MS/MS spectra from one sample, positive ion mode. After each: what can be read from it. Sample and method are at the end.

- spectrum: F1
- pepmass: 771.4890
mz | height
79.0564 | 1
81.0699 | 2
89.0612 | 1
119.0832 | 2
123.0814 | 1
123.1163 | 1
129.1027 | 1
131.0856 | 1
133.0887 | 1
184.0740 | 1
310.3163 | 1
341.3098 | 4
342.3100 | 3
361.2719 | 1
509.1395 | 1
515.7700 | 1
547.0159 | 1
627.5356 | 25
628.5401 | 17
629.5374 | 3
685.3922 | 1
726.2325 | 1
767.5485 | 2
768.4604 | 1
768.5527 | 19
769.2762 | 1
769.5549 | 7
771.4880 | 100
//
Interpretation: Tentative composition C39H72NaO13+. This ion alone may not settle the call. Retention time: 4.9 min.

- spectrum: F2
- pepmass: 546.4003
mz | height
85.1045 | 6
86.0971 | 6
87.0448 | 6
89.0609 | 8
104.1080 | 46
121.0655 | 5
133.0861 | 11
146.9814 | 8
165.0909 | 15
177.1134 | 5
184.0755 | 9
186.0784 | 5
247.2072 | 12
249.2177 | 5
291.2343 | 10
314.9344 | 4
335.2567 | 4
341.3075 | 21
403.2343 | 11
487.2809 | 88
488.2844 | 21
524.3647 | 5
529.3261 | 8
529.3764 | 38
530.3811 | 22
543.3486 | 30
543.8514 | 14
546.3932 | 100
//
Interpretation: Precursor loses NH3 to 529.3764. By mass alone: 104.1080 C5H14NO+, 89.0609 C4H9O2+, 87.0448 C4H7O2+, 86.0971 C5H12N+. Often a marker: 104.1080 (choline); isomers are possible. No formula scored well. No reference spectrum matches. Retention time: 5.0 min.

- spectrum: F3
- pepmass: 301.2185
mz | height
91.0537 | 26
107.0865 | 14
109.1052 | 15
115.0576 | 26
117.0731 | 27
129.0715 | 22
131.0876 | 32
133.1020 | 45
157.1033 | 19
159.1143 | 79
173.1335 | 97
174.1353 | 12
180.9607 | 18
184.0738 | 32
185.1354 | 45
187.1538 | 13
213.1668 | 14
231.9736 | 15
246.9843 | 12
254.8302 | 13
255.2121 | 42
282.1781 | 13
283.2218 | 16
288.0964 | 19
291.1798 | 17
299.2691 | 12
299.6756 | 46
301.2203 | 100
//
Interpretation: By mass alone: 173.1335 C13H17+, 157.1033 C12H13+, 133.1020 C10H13+, 131.0876 C10H11+, 129.0715 C10H9+, 107.0865 C8H11+. No formula scored well. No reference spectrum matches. Retention time: 5.0 min.

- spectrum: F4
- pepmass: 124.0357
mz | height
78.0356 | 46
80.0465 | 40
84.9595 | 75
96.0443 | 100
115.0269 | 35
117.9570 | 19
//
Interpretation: Precursor loses CO2 to 80.0465. No formula scored well. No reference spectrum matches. Retention time: 5.2 min.

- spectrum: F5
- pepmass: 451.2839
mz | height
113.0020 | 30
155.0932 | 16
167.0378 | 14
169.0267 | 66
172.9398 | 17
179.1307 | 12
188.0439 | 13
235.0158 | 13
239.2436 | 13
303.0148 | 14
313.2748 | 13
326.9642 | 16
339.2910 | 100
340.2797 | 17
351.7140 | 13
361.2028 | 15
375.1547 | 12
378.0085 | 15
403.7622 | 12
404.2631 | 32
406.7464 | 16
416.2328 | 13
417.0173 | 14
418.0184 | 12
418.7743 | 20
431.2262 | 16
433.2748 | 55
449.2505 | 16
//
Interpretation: Precursor loses H2O to 433.2748. No formula scored well. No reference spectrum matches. Retention time: 5.5 min.

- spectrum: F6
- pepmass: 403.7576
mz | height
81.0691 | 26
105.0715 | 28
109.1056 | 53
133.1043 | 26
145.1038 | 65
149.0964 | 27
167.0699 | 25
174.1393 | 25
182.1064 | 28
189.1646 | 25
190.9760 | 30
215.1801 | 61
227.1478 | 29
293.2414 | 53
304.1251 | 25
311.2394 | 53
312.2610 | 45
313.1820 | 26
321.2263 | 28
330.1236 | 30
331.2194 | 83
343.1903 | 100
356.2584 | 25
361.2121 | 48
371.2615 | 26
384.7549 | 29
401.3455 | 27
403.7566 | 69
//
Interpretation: By mass alone: 105.0715 C8H9+. No formula scored well. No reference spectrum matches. Retention time: 5.6 min.

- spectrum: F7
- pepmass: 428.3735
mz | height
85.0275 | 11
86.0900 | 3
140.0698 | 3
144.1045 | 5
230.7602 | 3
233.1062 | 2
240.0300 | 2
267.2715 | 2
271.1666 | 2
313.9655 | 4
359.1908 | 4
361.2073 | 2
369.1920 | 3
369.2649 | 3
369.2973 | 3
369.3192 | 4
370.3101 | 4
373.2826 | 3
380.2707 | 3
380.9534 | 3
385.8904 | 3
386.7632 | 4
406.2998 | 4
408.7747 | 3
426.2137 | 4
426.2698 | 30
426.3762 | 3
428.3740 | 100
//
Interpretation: Tentative composition C25H50NO4+. Retention time: 5.7 min.

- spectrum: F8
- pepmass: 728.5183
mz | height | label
86.0991 | 3 | 
125.0005 | 5 | 
146.9832 | 35 | C2H5NaO4P+
164.9990 | 4 | 
184.0749 | 100 | 
184.2323 | 3 | 
185.0748 | 3 | 
264.2850 | 3 | 
265.2819 | 3 | 
266.2950 | 3 | 
274.0913 | 4 | 
323.2551 | 3 | 
363.2916 | 5 | 
395.2282 | 4 | 
419.2487 | 3 | 
478.3419 | 5 | 
523.4740 | 15 | 
545.4547 | 14 | 
546.4572 | 4 | 
566.8220 | 4 | 
569.0535 | 7 | 
595.0071 | 3 | 
669.4482 | 13 | C35H67NaO8P+
670.3237 | 4 | 
670.4434 | 8 | C34H66NNaO8P+
721.3803 | 3 | 
725.5204 | 5 | 
728.5214 | 83 | C38H76NNaO8P+ (precursor)
//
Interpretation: Tentative composition C38H76NNaO8P+. Likely class: Glycerophospholipids. Estimated probability 0.87. Retention time: 6.0 min.

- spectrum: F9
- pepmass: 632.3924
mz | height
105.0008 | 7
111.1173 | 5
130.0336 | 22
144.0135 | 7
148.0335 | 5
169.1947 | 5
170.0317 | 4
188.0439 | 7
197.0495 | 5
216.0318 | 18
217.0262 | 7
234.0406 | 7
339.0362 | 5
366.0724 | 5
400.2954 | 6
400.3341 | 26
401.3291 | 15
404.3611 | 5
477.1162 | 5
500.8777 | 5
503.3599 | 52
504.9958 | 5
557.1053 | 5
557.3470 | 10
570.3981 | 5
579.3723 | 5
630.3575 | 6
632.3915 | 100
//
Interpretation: By mass alone: 169.1947 C12H25+, 111.1173 C8H15+. No formula scored well. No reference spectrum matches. Retention time: 6.0 min.

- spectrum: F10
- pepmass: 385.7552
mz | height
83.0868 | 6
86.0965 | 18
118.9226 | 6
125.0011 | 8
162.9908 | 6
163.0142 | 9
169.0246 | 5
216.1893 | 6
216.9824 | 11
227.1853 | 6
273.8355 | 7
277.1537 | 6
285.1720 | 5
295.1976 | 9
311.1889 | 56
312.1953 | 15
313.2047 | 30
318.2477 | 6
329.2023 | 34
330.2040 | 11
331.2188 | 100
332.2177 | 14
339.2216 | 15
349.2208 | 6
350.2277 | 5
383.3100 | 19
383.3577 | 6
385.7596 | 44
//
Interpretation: By mass alone: 169.0246 C6H5N2O4+, 86.0965 C5H12N+, 83.0868 C6H11+. Often a marker: 86.0965 (leucine or isoleucine immonium); isomers are possible. No formula scored well. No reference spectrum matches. Retention time: 7.4 min.

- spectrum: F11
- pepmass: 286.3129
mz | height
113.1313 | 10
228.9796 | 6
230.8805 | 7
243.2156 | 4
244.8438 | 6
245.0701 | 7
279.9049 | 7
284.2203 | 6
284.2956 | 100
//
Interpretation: Tentative composition C18H40NO+. This scan alone may not settle the call. Retention time: 7.4 min.

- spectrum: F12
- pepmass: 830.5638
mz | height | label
146.9811 | 10 | 
162.9566 | 7 | 
168.0643 | 6 | C6H11NNaO3+
184.0734 | 62 | 
189.1355 | 6 | 
226.0046 | 6 | 
259.1742 | 6 | 
283.9982 | 7 | 
305.9826 | 8 | 
322.0067 | 6 | 
333.3219 | 9 | 
391.1852 | 6 | 
451.3051 | 6 | 
485.2610 | 6 | 
489.2357 | 8 | 
526.3260 | 8 | C26H50NNaO6P+
626.5281 | 9 | 
647.5032 | 31 | 
648.4995 | 36 | 
649.5076 | 14 | 
649.5544 | 6 | 
650.5385 | 6 | 
734.5786 | 6 | 
771.5021 | 33 | C43H73NaO8P+
772.4974 | 6 | C42H72NNaO8P+
773.4880 | 6 | 
828.5585 | 6 | 
830.5646 | 100 | C46H82NNaO8P+ (precursor)
//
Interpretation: The ion is C46H82NNaO8P+. Likely class: Glycerophospholipids. This scan alone may not settle the call. Estimated probability 0.91. Retention time: 7.4 min.

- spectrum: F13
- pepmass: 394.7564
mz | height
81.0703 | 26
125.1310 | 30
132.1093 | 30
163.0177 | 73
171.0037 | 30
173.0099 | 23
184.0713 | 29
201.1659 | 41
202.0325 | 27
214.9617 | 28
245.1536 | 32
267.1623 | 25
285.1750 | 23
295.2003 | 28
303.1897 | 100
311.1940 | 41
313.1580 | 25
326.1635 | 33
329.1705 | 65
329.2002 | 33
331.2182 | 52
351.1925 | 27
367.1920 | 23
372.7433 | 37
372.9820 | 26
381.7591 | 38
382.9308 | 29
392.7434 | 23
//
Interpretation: By mass alone: 81.0703 C6H9+. No formula scored well. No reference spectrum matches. Retention time: 7.6 min.

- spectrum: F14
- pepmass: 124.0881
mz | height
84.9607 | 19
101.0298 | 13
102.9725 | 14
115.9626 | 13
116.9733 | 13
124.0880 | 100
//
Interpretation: Tentative composition C6H10N3+. This scan alone may not settle the call. Retention time: 7.8 min.

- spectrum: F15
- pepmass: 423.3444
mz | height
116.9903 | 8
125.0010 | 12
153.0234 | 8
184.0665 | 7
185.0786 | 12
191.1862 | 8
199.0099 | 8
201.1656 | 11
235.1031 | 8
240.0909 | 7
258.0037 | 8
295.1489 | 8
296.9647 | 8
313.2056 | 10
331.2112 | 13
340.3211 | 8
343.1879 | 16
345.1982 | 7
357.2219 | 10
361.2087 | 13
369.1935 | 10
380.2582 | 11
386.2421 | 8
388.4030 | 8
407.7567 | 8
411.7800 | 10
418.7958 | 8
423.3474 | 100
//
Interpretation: Tentative composition C24H48NaO4+. This ion alone may not settle the call. Retention time: 7.8 min.

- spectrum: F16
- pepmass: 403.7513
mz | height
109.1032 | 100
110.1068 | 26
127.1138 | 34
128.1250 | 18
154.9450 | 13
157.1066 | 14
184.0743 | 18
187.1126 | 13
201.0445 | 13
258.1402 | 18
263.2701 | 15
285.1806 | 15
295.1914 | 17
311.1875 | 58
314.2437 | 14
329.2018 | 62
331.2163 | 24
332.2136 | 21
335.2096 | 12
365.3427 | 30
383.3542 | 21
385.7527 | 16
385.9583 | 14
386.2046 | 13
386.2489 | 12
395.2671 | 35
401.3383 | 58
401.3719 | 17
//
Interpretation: By mass alone: 127.1138 C8H15O+, 109.1032 C8H13+. No formula scored well. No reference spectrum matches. Retention time: 7.8 min.

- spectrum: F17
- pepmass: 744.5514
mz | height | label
123.1180 | 6 | C9H15+
125.0004 | 6 | C2H6O4P+
146.9836 | 7 | 
164.0076 | 7 | 
184.0740 | 100 | C5H15NO4P+
223.0837 | 7 | 
339.2888 | 5 | C21H39O3+
385.7695 | 6 | 
475.7156 | 6 | 
476.3042 | 6 | 
478.3280 | 10 | 
479.3243 | 6 | 
549.5004 | 5 | C32H70O4P+
571.4719 | 9 | 
577.5269 | 6 | 
603.5316 | 46 | 
604.5438 | 11 | C35H75NO4P+
605.5472 | 21 | 
606.5526 | 7 | 
695.4658 | 16 | 
728.5254 | 9 | C40H75NO8P+
732.5607 | 33 | 
733.5568 | 14 | 
734.5737 | 8 | 
740.5251 | 5 | 
741.5375 | 14 | 
742.5574 | 9 | 
744.5493 | 25 | 
//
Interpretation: Tentative composition C41H79NO8P+. Estimated probability 0.79. Retention time: 7.8 min.

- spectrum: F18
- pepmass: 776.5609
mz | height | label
86.0960 | 10 | C5H12N+
126.0572 | 22 | 
138.0550 | 25 | C7H8NO2+
146.9826 | 31 | 
184.0749 | 100 | C5H15NO4P+
186.0699 | 12 | 
204.0873 | 31 | 
264.2699 | 46 | C18H34N+
265.2703 | 13 | 
274.0954 | 32 | 
292.0998 | 16 | C18H14NO3+
366.1451 | 75 | 
367.1448 | 11 | 
385.2795 | 46 | 
386.2764 | 11 | 
389.3046 | 30 | C25H41O3+
390.2478 | 16 | 
508.2838 | 17 | C27H43NO6P+
548.5403 | 13 | C36H70NO2+
577.5209 | 13 | C37H69O4+
597.4874 | 23 | 
635.5482 | 10 | C43H71O3+
637.5473 | 15 | 
638.5591 | 13 | 
721.4729 | 27 | 
774.5493 | 23 | 
775.0308 | 29 | 
776.5659 | 60 | C45H79NO7P+ (precursor)
//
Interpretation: Tentative composition C45H79NO7P+. Estimated probability 0.74. Retention time: 8.9 min.

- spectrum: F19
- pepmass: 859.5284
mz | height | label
87.0486 | 10 | 
124.9380 | 6 | 
156.0902 | 7 | 
184.0768 | 24 | 
207.9999 | 93 | 
208.9903 | 8 | 
268.0079 | 8 | 
270.2309 | 9 | 
284.0019 | 14 | 
313.2732 | 21 | C19H37O3+
430.3685 | 6 | 
476.2605 | 6 | 
599.5035 | 100 | 
600.5156 | 23 | 
601.4996 | 13 | 
651.5337 | 11 | 
652.5347 | 13 | 
673.2537 | 6 | 
673.5082 | 11 | 
677.5519 | 13 | 
678.5598 | 10 | 
777.8672 | 6 | 
807.4474 | 7 | 
812.4649 | 6 | 
856.5023 | 14 | 
856.5870 | 7 | 
857.5120 | 8 | 
859.5300 | 27 | C45H80O13P+ (precursor)
//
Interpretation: Tentative composition C45H80O13P+. Estimated probability 0.56. Retention time: 9.0 min.

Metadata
Organism or sample type: Mus musculus
Instrument: Bruker impact HD (Q-TOF)
Preparation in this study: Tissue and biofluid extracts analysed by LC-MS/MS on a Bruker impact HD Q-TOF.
Treatment: saline (vehicle control)
Material: fetal brain
Time: embryonic day 17.5
Title: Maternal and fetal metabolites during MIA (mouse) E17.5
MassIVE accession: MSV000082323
